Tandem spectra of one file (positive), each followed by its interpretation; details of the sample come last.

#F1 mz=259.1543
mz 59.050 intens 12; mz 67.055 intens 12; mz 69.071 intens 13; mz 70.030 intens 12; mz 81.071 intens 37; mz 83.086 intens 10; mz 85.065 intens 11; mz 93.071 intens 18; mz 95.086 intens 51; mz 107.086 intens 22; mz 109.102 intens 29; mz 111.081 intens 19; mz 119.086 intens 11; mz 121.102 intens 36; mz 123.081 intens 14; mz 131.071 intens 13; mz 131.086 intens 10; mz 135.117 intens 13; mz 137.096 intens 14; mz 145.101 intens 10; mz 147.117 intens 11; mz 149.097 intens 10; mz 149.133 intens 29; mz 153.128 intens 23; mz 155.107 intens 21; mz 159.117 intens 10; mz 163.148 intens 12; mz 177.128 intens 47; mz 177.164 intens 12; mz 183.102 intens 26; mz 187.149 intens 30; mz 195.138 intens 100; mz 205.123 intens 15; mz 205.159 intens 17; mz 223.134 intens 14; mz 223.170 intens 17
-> Best ion formula, uncertain: C13H23O5+. Retention time: 11.7 min.
Peak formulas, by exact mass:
223.134: C13H19O3+
205.123: C13H17O2+
195.138: C12H19O2+
183.102: C10H15O3+
177.128: C12H17O+
163.148: C12H19+
159.117: C12H15+
155.107: C9H15O2+
153.128: C10H17O+
149.133: C11H17+
149.097: C10H13O+
147.117: C11H15+
145.101: C11H13+
137.096: C9H13O+
135.117: C10H15+
131.086: C10H11+
131.071: C6H11O3+
123.081: C8H11O+
121.102: C9H13+
119.086: C9H11+
111.081: C7H11O+
109.102: C8H13+
107.086: C8H11+
95.086: C7H11+
93.071: C7H9+
85.065: C5H9O+
83.086: C6H11+
81.071: C6H9+
69.071: C5H9+
67.055: C5H7+
59.050: C3H7O+

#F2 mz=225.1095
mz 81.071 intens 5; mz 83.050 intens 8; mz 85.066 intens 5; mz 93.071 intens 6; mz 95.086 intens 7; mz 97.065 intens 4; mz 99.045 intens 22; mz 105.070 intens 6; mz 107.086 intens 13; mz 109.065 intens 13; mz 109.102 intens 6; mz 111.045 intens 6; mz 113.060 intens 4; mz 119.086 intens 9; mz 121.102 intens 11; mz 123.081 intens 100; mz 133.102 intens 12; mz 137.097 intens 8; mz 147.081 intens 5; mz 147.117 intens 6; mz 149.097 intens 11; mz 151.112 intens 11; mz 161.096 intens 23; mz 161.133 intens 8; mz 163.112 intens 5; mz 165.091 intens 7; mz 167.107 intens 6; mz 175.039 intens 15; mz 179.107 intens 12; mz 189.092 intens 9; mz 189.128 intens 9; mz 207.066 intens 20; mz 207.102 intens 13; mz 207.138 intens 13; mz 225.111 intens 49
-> Best ion formula, uncertain: C10H18NaO4+. This scan alone may not settle the call. Retention time: 11.7 min.
Peak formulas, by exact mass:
225.111: C10H18NaO4+ (precursor)
167.107: C10H15O2+
165.091: C10H13O2+
151.112: C10H15O+
149.097: C10H13O+
147.081: C10H11O+
137.097: C9H13O+
133.102: C10H13+
123.081: C8H11O+
121.102: C9H13+
119.086: C9H11+
113.060: C6H9O2+
111.045: C6H7O2+
109.102: C8H13+
109.065: C7H9O+
107.086: C8H11+
105.070: C8H9+
99.045: C5H7O2+
97.065: C6H9O+
95.086: C7H11+
93.071: C7H9+
85.066: C5H9O+
83.050: C5H7O+
81.071: C6H9+

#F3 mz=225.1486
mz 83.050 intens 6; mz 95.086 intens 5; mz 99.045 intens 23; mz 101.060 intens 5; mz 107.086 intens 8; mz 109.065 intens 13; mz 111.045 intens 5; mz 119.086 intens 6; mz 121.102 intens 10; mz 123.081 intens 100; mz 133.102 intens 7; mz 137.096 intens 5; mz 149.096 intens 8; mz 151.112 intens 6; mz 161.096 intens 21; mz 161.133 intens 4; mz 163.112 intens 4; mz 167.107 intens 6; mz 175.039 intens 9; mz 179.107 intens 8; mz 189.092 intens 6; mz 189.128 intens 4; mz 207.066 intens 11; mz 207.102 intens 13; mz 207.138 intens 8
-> C13H21O3+; most likely C13H20O3 as [M+H]+. No structure assigned. Retention time: 11.7 min.
Peak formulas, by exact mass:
207.138: C13H19O2+
189.128: C13H17O+
179.107: C11H15O2+
167.107: C10H15O2+
163.112: C11H15O+
161.133: C12H17+
161.096: C11H13O+
151.112: C10H15O+
149.096: C10H13O+
137.096: C9H13O+
133.102: C10H13+
123.081: C8H11O+
121.102: C9H13+
119.086: C9H11+
111.045: C6H7O2+
109.065: C7H9O+
107.086: C8H11+
101.060: C5H9O2+
99.045: C5H7O2+
95.086: C7H11+
83.050: C5H7O+

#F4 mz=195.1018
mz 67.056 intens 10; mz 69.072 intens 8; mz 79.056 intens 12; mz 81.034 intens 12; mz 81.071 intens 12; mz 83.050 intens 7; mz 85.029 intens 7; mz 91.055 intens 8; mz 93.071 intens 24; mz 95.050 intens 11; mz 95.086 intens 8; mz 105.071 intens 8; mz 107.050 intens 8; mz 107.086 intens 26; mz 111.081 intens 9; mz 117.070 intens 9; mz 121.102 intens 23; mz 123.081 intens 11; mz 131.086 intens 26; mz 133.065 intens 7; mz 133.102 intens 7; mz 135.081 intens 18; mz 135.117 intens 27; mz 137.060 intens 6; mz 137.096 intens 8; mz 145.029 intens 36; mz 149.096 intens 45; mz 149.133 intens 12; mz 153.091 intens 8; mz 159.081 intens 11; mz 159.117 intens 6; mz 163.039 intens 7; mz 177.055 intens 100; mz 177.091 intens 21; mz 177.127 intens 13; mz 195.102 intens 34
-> C11H15O3+; most likely C11H14O3 as [M+H]+. No structure assigned. Retention time: 11.8 min.
Peak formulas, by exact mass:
195.102: C11H15O3+ (precursor)
177.091: C11H13O2+
159.081: C11H11O+
153.091: C9H13O2+
149.096: C10H13O+
137.096: C9H13O+
137.060: C8H9O2+
135.081: C9H11O+
133.102: C10H13+
133.065: C9H9O+
131.086: C10H11+
123.081: C8H11O+
121.102: C9H13+
117.070: C9H9+
111.081: C7H11O+
107.086: C8H11+
107.050: C7H7O+
105.071: C8H9+
95.086: C7H11+
95.050: C6H7O+
93.071: C7H9+
91.055: C7H7+
85.029: C4H5O2+
83.050: C5H7O+
81.071: C6H9+
81.034: C5H5O+

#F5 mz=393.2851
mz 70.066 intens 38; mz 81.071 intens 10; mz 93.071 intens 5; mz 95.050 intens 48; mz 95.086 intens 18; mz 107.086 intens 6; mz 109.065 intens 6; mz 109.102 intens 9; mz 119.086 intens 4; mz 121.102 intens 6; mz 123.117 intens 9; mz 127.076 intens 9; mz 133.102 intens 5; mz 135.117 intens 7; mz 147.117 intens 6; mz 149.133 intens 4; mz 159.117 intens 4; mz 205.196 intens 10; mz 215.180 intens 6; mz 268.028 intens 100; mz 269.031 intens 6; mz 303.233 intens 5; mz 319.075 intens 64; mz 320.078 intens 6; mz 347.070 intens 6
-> Low-mass fragments fit 147.117 C11H15+, 135.117 C10H15+, 123.117 C9H15+, 121.102 C9H13+, 109.102 C8H13+, 109.065 C7H9O+, 107.086 C8H11+, 95.086 C7H11+, 95.050 C6H7O+, 93.071 C7H9+, 81.071 C6H9+, 70.066 C4H8N+. Commonly read as 70.066 (proline immonium), though other structures fit. Retention time: 11.8 min.

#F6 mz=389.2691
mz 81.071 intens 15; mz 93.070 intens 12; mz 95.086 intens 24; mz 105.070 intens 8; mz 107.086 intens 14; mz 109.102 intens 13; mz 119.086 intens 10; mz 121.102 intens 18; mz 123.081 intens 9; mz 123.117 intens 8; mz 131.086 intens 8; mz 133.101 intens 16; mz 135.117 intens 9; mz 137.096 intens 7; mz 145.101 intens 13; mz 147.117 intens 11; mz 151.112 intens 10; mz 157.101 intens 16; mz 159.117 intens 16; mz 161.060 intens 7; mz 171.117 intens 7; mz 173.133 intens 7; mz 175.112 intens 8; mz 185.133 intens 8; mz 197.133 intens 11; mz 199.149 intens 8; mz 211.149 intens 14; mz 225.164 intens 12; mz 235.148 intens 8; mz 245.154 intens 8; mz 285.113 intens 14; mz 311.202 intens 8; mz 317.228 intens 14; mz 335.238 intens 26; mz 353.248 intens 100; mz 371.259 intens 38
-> Likely CC(CCC(=O)O)C1CCC2C3C(O)C(O)C4CC(O)CCC4(C)C3CC(O)C12C or a close isomer (C24H40O6, [M+H-2H2O]+). Retention time: 11.8 min.
Peak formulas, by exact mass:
371.259: C24H35O3+
353.248: C24H33O2+
335.238: C24H31O+
317.228: C24H29+
311.202: C21H27O2+
245.154: C16H21O2+
225.164: C17H21+
211.149: C16H19+
199.149: C15H19+
197.133: C15H17+
185.133: C14H17+
175.112: C12H15O+
173.133: C13H17+
171.117: C13H15+
161.060: C10H9O2+
159.117: C12H15+
157.101: C12H13+
151.112: C10H15O+
147.117: C11H15+
145.101: C11H13+
137.096: C9H13O+
135.117: C10H15+
133.101: C10H13+
131.086: C10H11+
123.117: C9H15+
123.081: C8H11O+
121.102: C9H13+
119.086: C9H11+
109.102: C8H13+
107.086: C8H11+
105.070: C8H9+
95.086: C7H11+
93.070: C7H9+
81.071: C6H9+
Ranked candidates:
3beta,7alpha,12alpha-Trihydroxychol-5-en-24-oic Acid, CC(CCC(=O)O)C1CCC2C3C(O)C=C4CC(O)CCC4(C)C3CC(O)C12C as [M+H-H2O]+ 0.11
CC(CCC(=O)O)C1CCC2C3C(O)C(O)C4CC(O)CCC4(C)C3CC(O)C12C as [M+H-2H2O]+ 0.05
CC(CCC(=O)O)C1CCC2C3C(=O)C(O)C4CC(O)CCC4(C)C3CCC12C as [M+H-H2O]+ 0.04
other 0.80

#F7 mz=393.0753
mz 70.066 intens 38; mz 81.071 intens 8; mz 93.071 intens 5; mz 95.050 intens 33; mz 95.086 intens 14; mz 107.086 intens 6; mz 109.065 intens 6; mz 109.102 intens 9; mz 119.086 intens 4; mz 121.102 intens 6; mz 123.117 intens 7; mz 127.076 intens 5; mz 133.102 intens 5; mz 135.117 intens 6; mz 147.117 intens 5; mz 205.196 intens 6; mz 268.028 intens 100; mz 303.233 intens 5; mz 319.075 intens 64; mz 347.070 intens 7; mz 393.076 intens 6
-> Candidate ion formulas, none certain: C17H17N2O7S+, score 0.75. Top candidate: [M+H]+ of C17H16N2O7S. Under C17H17N2O7S+: peaks explained: 347.070 C16H15N2O5S+, 319.075 C15H15N2O4S+, 268.028 C11H10NO5S+, 133.102 C10H13+, 127.076 C7H11O2+, 121.102 C9H13+, 119.086 C9H11+, 109.065 C7H9O+, 107.086 C8H11+, 95.086 C7H11+, 95.050 C6H7O+, 93.071 C7H9+, 81.071 C6H9+, 70.066 C4H8N+. Losses from the precursor: C2H2O3 to 319.075. Retention time: 11.8 min.

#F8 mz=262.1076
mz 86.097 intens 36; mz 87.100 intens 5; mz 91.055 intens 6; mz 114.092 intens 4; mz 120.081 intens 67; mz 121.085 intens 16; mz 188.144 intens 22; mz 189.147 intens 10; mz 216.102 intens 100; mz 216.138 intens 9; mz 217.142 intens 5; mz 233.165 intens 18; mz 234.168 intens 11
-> C14H16NO4+; most likely C14H15NO4 as [M+H]+. No structure assigned. Retention time: 11.8 min.
Peak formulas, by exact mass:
216.102: C13H14NO2+
120.081: C8H10N+
114.092: C6H12NO+
91.055: C7H7+

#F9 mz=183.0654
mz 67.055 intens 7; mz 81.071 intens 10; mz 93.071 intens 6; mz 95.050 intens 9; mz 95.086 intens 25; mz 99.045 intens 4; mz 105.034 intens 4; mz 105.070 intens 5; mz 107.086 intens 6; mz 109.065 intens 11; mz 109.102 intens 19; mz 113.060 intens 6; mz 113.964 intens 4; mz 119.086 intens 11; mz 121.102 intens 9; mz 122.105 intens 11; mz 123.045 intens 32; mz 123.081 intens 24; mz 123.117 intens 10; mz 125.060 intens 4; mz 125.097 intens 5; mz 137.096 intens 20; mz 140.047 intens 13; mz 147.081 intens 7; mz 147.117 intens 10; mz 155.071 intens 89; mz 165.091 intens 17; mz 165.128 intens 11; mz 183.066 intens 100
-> C9H11O4+; most likely C9H10O4 as [M+H]+. No structure assigned. Retention time: 11.8 min.
Peak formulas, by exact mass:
183.066: C9H11O4+ (precursor)
155.071: C8H11O3+
140.047: C7H8O3+•
125.060: C7H9O2+
123.045: C7H7O2+
113.060: C6H9O2+
109.065: C7H9O+
105.070: C8H9+
105.034: C7H5O+
99.045: C5H7O2+
95.086: C7H11+
95.050: C6H7O+
93.071: C7H9+
81.071: C6H9+
67.055: C5H7+
Ranked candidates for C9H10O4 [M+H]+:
Syringaldehyde, COc1cc(C=O)cc(OC)c1O 0.07
2-hydroxy-4,6-dimethoxybenzaldehyde, COc1cc(O)c(C=O)c(OC)c1 0.06
2,10-dioxatricyclo[5.3.1.04,11]undecane-3,9-dione, O=C1CC2CCC3C(=O)OC(O1)C23 0.05
other 0.82

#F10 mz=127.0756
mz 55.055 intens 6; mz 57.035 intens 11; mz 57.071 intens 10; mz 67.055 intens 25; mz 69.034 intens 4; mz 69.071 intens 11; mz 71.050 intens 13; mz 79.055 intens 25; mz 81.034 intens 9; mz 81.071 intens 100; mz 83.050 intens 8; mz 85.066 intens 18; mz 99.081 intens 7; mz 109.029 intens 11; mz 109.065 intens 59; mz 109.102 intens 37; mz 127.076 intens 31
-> C7H11O2+; most likely C7H10O2 as [M+H]+. No structure assigned. Retention time: 11.8 min.
Peak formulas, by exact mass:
127.076: C7H11O2+ (precursor)
109.065: C7H9O+
99.081: C6H11O+
85.066: C5H9O+
83.050: C5H7O+
81.071: C6H9+
81.034: C5H5O+
79.055: C6H7+
71.050: C4H7O+
69.071: C5H9+
69.034: C4H5O+
67.055: C5H7+
57.071: C4H9+
57.035: C3H5O+
55.055: C4H7+

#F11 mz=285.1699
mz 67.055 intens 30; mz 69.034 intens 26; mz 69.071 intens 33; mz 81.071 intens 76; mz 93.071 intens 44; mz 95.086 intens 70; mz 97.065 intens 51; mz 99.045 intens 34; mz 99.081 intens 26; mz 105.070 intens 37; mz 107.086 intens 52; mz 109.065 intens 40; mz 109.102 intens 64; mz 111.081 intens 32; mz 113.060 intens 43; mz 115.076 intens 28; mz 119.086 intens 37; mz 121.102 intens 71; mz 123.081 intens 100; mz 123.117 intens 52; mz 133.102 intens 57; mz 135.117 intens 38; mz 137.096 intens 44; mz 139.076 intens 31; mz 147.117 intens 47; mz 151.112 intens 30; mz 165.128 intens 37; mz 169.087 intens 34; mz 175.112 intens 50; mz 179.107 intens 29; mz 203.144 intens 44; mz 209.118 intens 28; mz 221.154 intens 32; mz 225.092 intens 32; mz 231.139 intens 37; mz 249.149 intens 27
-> C15H25O5+; most likely C15H24O5 as [M+H]+. No structure assigned. Retention time: 11.8 min.
Peak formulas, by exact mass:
249.149: C15H21O3+
231.139: C15H19O2+
221.154: C14H21O2+
209.118: C12H17O3+
203.144: C14H19O+
179.107: C11H15O2+
175.112: C12H15O+
169.087: C9H13O3+
165.128: C11H17O+
151.112: C10H15O+
147.117: C11H15+
139.076: C8H11O2+
137.096: C9H13O+
135.117: C10H15+
133.102: C10H13+
123.117: C9H15+
123.081: C8H11O+
121.102: C9H13+
119.086: C9H11+
115.076: C6H11O2+
113.060: C6H9O2+
111.081: C7H11O+
109.102: C8H13+
109.065: C7H9O+
107.086: C8H11+
105.070: C8H9+
99.081: C6H11O+
99.045: C5H7O2+
97.065: C6H9O+
95.086: C7H11+
93.071: C7H9+
81.071: C6H9+
69.071: C5H9+
69.034: C4H5O+
67.055: C5H7+

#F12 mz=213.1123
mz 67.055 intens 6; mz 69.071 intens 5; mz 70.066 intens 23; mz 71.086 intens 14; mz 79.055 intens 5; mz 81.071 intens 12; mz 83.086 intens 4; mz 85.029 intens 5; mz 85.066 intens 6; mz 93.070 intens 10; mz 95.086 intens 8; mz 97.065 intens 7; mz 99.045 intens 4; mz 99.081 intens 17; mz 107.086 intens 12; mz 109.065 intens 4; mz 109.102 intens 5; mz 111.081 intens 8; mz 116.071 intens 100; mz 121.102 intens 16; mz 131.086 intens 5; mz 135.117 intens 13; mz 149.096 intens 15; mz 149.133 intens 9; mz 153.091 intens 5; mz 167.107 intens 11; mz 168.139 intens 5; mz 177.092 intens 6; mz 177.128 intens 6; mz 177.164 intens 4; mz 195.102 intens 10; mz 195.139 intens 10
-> Losses from the precursor: CH2O2 to 167.107, CH2O2 + H2O to 149.096, C5H8O4 to 81.071. Low-mass fragments fit 135.117 C10H15+, 121.102 C9H13+, 111.081 C7H11O+, 109.102 C8H13+, 107.086 C8H11+, 99.081 C6H11O+, 97.065 C6H9O+, 95.086 C7H11+, 93.070 C7H9+, 85.066 C5H9O+, 81.071 C6H9+, 71.086 C5H11+, 70.066 C4H8N+, 67.055 C5H7+. Commonly read as 70.066 (proline immonium), though other structures fit. Retention time: 11.8 min.

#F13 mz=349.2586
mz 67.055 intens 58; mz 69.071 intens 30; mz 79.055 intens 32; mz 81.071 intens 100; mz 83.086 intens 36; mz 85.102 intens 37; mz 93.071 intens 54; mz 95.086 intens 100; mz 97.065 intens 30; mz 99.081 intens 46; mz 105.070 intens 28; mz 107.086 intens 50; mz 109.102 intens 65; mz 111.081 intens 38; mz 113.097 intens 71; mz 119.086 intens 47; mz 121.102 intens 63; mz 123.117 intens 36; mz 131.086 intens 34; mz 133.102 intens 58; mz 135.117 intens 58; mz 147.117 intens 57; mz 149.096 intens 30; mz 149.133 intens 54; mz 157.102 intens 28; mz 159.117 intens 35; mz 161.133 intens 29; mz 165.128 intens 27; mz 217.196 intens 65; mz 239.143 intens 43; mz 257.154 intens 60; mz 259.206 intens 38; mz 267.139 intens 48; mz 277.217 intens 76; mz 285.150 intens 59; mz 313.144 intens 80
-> Low-mass fragments fit 149.133 C11H17+, 147.117 C11H15+, 135.117 C10H15+, 133.102 C10H13+, 131.086 C10H11+, 123.117 C9H15+, 121.102 C9H13+, 119.086 C9H11+, 113.097 C7H13O+, 111.081 C7H11O+, 109.102 C8H13+, 107.086 C8H11+, 105.070 C8H9+, 99.081 C6H11O+, 97.065 C6H9O+, 95.086 C7H11+, 93.071 C7H9+, 85.102 C6H13+, 83.086 C6H11+, 81.071 C6H9+, 79.055 C6H7+, 69.071 C5H9+, 67.055 C5H7+. Retention time: 11.9 min.

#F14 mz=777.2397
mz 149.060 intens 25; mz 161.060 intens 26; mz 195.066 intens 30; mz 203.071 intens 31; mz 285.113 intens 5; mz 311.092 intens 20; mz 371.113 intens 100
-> Best ion formula, uncertain: C40H41O16+. Retention time: 11.9 min.
Peak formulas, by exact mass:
371.113: C20H19O7+
311.092: C18H15O5+
285.113: C17H17O4+
203.071: C12H11O3+
195.066: C10H11O4+
161.060: C10H9O2+
149.060: C9H9O2+

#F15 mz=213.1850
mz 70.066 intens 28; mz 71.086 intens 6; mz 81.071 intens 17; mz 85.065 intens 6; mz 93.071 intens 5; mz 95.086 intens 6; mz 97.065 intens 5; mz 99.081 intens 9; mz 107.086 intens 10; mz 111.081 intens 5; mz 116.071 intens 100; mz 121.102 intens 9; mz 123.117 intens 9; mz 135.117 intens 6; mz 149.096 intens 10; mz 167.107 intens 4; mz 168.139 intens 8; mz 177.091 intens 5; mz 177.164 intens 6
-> Low-mass fragments fit 123.117 C9H15+, 99.081 C6H11O+, 95.086 C7H11+, 85.065 C5H9O+, 81.071 C6H9+, 71.086 C5H11+. Retention time: 11.9 min.

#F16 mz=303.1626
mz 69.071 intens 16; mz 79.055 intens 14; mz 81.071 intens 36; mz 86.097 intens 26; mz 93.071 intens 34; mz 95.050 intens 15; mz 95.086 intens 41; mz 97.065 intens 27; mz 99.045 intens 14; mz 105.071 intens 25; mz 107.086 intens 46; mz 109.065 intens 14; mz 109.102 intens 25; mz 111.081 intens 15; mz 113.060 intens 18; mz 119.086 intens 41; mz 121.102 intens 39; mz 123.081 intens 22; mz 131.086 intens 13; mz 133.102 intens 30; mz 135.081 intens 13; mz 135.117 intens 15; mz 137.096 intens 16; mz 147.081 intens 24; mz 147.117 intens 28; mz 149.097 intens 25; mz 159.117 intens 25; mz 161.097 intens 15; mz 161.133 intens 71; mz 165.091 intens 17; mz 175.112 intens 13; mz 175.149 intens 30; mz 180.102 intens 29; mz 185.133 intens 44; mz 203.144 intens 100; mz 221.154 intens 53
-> Low-mass fragments fit 161.133 C12H17+, 159.117 C12H15+, 147.117 C11H15+, 135.117 C10H15+, 133.102 C10H13+, 131.086 C10H11+, 121.102 C9H13+, 119.086 C9H11+, 111.081 C7H11O+, 109.102 C8H13+, 109.065 C7H9O+, 107.086 C8H11+, 105.071 C8H9+, 99.045 C5H7O2+, 97.065 C6H9O+, 95.086 C7H11+, 95.050 C6H7O+, 93.071 C7H9+, 86.097 C5H12N+, 81.071 C6H9+, 79.055 C6H7+, 69.071 C5H9+. Commonly read as 86.097 (leucine or isoleucine immonium), though other structures fit. Retention time: 11.9 min.

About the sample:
Organism or sample type: Mus musculus
Mass spectrometer: Q-Exactive
Study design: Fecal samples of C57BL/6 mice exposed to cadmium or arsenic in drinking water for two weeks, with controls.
Material: feces
Time: 2 weeks exposure
Strain: C57BL/6
Method: nanoLC Q-Exactive positive DDA
Medium: drinking water
Title: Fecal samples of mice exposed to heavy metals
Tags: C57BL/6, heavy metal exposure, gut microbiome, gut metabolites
